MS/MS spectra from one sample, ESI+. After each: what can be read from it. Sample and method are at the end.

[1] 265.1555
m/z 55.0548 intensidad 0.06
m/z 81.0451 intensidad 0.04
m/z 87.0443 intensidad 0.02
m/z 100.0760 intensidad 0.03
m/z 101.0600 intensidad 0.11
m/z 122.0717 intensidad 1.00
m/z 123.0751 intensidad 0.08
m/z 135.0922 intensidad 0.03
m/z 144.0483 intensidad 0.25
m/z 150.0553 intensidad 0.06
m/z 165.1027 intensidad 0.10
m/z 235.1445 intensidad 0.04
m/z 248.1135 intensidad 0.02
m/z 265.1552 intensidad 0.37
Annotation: Tentative composition C14H21N2O3+. The call may need more than this one scan. Retention 0.4 min.

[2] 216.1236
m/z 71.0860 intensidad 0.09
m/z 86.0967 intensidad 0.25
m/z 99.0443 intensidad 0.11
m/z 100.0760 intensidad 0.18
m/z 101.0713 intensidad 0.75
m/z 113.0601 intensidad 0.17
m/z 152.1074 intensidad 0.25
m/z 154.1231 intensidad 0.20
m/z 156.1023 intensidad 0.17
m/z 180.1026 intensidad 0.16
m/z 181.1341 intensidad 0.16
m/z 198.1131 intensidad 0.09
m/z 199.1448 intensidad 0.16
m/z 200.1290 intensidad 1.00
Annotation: Likely formula C10H17NO4 ([M+H]+, ion C10H18NO4+). Retention 1.1 min.

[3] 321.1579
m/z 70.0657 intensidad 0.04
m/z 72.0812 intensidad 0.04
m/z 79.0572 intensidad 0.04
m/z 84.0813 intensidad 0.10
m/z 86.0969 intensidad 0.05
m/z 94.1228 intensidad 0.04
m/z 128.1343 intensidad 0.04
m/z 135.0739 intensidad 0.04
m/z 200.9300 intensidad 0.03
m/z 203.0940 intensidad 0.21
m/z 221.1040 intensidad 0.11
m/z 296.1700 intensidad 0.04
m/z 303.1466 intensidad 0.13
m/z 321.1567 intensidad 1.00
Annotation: Losses from the precursor: H2O to 303.1466. Low-mass fragments fit 86.0969 C5H12N+, 84.0813 C5H10N+, 72.0812 C4H10N+, 70.0657 C4H8N+. Commonly read as 86.0969 (leucine or isoleucine immonium), 84.0813 (lysine or pipecolate immonium), 70.0657 (proline immonium), though other structures fit. Retention 1.7 min.

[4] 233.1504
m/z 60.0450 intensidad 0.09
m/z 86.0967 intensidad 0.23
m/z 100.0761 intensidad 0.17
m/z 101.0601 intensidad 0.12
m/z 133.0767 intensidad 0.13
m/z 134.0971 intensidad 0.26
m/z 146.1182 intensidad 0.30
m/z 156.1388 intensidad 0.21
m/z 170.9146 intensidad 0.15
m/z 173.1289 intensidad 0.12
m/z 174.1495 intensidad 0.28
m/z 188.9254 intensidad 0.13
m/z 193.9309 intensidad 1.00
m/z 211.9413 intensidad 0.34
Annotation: Likely formula C10H20N2O4 ([M+H]+, ion C10H21N2O4+). Likely class: Carboxylic acids and derivatives. A better scan would help confirm this. Estimated probability 0.90. Retention 2.0 min.
Assigned peaks: 60.0450 = C2H6NO+ | 86.0967 = C5H12N+ | 100.0761 = C5H10NO+ | 101.0601 = C5H9O2+ | 133.0767 = C8H9N2+ | 134.0971 = C9H12N+ | 146.1182 = C7H16NO2+ | 156.1388 = C9H18NO+ | 173.1289 = C8H17N2O2+ | 174.1495 = C9H20NO2+

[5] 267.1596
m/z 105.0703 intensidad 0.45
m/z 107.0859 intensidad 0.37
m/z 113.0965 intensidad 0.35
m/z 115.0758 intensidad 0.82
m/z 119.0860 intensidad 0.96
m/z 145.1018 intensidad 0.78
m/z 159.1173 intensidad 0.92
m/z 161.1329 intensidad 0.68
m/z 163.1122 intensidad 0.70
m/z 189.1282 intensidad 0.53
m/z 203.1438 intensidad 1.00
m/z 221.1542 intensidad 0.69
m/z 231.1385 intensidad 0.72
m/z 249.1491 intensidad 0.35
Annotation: Losses from the precursor: H2O to 249.1491, 2 H2O to 231.1385, CH2O2 to 221.1542, CH2O2 + H2O to 203.1438. Low-mass fragments fit 163.1122 C11H15O+, 161.1329 C12H17+, 159.1173 C12H15+, 145.1018 C11H13+, 119.0860 C9H11+, 115.0758 C6H11O2+, 113.0965 C7H13O+, 107.0859 C8H11+, 105.0703 C8H9+. Retention 2.8 min.

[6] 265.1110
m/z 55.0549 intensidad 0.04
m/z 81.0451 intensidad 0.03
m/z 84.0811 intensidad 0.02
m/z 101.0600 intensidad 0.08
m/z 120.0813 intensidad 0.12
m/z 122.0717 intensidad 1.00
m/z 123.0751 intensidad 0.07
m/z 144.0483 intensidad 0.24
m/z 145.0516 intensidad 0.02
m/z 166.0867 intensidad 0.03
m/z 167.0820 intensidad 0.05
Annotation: Low-mass fragments fit 122.0717 C6H8N3+, 120.0813 C8H10N+, 101.0600 C5H9O2+. Retention 0.4 min.

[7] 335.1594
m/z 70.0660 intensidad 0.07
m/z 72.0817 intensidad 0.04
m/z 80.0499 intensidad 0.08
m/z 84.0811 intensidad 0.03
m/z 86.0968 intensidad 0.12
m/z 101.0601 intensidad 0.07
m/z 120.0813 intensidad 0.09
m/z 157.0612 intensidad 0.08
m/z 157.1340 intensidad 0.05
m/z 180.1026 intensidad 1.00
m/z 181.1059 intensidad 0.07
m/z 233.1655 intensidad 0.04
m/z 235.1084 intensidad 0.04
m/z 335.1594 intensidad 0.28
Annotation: Low-mass fragments fit 157.0612 C6H9N2O3+, 120.0813 C8H10N+, 101.0601 C5H9O2+, 86.0968 C5H12N+, 80.0499 C5H6N+. Retention 2.2 min.

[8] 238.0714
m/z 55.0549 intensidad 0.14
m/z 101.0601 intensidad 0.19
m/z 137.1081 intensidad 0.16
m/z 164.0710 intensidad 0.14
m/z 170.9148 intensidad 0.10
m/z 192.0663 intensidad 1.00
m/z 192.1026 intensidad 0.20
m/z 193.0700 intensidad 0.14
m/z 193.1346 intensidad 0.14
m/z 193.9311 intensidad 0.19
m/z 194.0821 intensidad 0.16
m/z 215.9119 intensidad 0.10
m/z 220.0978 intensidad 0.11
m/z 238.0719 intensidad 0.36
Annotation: Likely formula C11H11NO5 ([M+H]+, ion C11H12NO5+). Estimated probability 0.88. Retention 0.8 min.
Assigned peaks: 55.0549 = C4H7+ | 101.0601 = C5H9O2+ | 164.0710 = C9H10NO2+ | 192.0663 = C10H10NO3+ | 194.0821 = C10H12NO3+ | 238.0719 = C11H12NO5+ precursor

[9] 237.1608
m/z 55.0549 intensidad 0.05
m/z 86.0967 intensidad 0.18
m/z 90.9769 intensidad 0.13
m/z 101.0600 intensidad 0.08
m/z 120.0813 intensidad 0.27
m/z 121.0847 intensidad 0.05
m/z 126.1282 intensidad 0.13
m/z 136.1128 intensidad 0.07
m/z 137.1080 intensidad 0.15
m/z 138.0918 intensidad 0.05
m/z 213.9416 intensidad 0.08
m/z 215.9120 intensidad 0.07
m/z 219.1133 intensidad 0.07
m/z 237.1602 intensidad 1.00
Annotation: Tentative composition C13H21N2O2+. Estimated probability 0.55. Retention 2.0 min.
Assigned peaks: 55.0549 = C4H7+ | 86.0967 = C5H12N+ | 101.0600 = C5H9O2+ | 120.0813 = C8H10N+ | 126.1282 = C8H16N+ | 136.1128 = C9H14N+ | 137.1080 = C8H13N2+ | 138.0918 = C8H12NO+ | 237.1602 = C13H21N2O2+ precursor

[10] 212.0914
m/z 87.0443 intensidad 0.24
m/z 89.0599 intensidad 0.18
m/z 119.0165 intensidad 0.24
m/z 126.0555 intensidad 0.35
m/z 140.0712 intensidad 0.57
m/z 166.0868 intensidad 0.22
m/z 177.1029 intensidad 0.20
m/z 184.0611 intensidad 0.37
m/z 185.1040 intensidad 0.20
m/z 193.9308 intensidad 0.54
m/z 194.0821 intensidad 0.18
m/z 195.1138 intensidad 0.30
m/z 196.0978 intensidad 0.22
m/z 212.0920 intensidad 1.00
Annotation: Tentative composition C10H14NO4+. A better scan would help confirm this. Estimated probability 0.72. Retention 0.6 min.
Assigned peaks: 87.0443 = C4H7O2+ | 89.0599 = C4H9O2+ | 126.0555 = C6H8NO2+ | 140.0712 = C7H10NO2+ | 166.0868 = C9H12NO2+ | 184.0611 = C8H10NO4+ | 194.0821 = C10H12NO3+ | 212.0920 = C10H14NO4+ precursor

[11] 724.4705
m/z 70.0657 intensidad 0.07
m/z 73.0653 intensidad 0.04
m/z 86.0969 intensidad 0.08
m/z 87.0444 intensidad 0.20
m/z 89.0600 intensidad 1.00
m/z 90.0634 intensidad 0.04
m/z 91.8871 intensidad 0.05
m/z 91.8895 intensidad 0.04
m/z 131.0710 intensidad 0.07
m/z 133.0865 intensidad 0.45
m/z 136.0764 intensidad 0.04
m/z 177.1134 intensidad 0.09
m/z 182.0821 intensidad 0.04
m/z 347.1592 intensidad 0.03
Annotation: Tentative composition C32H70NO16+. Estimated probability 0.59. Retention 2.9 min.
Ranked candidates for C32H66O16 [M+NH4]+: OCCOCCOCCOCCOCCOCCOCCOCCCCOCCOCCOCCOCCOCCOCCOCCO (in silico): 0.11 | CCOCCOCCOCCOCCOCCOCCOCCOCCOCCOCCOCCOCCOCCOCCOCCO: 0.04 | none of these: 0.85
Assigned peaks: 87.0444 = C4H7O2+ | 89.0600 = C4H9O2+ | 131.0710 = C6H11O3+ | 133.0865 = C6H13O3+ | 177.1134 = C8H17O4+

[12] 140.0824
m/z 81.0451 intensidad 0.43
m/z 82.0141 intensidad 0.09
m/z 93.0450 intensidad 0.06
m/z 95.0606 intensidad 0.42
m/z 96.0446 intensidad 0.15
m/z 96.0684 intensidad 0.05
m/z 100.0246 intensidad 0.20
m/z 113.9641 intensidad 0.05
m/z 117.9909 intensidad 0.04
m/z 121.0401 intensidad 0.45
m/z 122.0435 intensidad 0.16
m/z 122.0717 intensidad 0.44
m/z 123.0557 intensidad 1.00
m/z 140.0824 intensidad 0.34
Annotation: Likely formula C6H9N3O ([M+H]+, ion C6H10N3O+). Estimated probability 0.75. Retention 0.2 min.
Ranked candidates for C6H9N3O [M+H]+: histidinal, NC(C=O)Cc1c[nH]cn1: 0.39 | none of these: 0.61
Assigned peaks: 81.0451 = C4H5N2+ | 93.0450 = C5H5N2+ | 95.0606 = C5H7N2+ | 96.0446 = C5H6NO+ | 122.0717 = C6H8N3+ | 123.0557 = C6H7N2O+ | 140.0824 = C6H10N3O+ precursor

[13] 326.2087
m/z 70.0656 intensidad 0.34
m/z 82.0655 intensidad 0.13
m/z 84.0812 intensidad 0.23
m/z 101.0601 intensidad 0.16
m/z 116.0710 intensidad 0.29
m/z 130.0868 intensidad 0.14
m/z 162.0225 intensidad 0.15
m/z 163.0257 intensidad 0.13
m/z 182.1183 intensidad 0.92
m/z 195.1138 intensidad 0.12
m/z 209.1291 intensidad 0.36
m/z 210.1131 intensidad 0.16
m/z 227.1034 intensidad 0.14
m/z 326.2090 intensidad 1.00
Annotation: Low-mass fragments fit 130.0868 C6H12NO2+, 116.0710 C5H10NO2+, 101.0601 C5H9O2+, 84.0812 C5H10N+, 82.0655 C5H8N+, 70.0656 C4H8N+. Commonly read as 84.0812 (lysine or pipecolate immonium), 70.0656 (proline immonium), though other structures fit. Candidate ion formulas, none certain: C16H28N3O4+ (87% of fragment height). Retention 0.6 min.

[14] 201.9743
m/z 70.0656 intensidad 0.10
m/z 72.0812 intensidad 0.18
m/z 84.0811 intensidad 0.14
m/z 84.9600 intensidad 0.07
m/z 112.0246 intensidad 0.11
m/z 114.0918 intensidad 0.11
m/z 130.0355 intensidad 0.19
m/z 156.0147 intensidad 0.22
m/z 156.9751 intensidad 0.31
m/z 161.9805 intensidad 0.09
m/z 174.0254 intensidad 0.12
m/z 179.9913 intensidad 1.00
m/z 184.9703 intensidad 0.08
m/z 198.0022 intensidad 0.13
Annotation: No annotation. Retention 0.2 min.

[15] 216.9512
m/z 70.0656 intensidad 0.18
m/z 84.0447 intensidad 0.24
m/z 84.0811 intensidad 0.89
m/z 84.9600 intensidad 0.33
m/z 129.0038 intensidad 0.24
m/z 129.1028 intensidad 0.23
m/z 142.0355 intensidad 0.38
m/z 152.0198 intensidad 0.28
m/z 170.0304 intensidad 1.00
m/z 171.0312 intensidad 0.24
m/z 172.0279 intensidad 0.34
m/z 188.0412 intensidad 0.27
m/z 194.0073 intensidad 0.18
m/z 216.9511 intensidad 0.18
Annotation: Unknown. Retention 0.2 min.

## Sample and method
Sample origin: Homo sapiens
Mass spectrometer: Q Exactive
Material: feces
Extract: methanol-water (1:1)
Method: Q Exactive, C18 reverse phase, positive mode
Material form: aqueous
Treatment: vegan diet
Study: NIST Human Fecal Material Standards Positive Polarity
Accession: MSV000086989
